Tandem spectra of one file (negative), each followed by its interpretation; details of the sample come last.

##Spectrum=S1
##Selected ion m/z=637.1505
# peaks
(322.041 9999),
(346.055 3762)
C21H30N6O15P-; most likely C21H31N6O15P as [M-H]-. No structure assigned. Likely class: Purine nucleotides. A better scan would help confirm this. Estimated probability 0.88. Retention 7.5 min.
Structure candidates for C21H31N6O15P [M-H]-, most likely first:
CC(=O)NC1C(O)CC(OP(=O)(O)OCC2OC(n3cnc4c(N)ncnc43)C(O)C2O)(C(=O)O)OC1C(O)C(O)CO (in silico) (14%)
other (86%)

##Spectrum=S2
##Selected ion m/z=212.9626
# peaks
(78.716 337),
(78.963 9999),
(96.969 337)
Reads as inorganic or metal-containing ion. Estimated probability 0.80. Retention 7.5 min.

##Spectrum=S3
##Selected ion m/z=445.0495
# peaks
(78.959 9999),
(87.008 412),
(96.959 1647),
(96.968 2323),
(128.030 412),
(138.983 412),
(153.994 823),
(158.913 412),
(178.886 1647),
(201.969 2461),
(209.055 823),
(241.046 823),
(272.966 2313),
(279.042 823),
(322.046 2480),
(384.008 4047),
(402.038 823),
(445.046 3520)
Tentatively Cdp-ethanolamine, NCCOP(=O)(O)OP(=O)(O)OCC1OC(n2ccc(N)nc2=O)C(O)C1O or a related isomer (C11H20N4O11P2, [M-H]-). Retention 7.5 min.

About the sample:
Source: Homo sapiens
Acquired on: ABI Sciex 6600 TripleTOF
Preparation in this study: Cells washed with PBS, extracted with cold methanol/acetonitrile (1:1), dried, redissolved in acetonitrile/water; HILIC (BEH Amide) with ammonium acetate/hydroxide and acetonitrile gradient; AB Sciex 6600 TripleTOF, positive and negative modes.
Study design: Untargeted metabolomics of wild-type and circLARP2-deficient (CRISPR knockout) PLC hepatocellular carcinoma cells. The study asks how loss of this circular RNA changes cellular metabolism and lipid content.
Strain: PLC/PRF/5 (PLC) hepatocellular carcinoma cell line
Genotype: wild type
Material: Cultured cells
Run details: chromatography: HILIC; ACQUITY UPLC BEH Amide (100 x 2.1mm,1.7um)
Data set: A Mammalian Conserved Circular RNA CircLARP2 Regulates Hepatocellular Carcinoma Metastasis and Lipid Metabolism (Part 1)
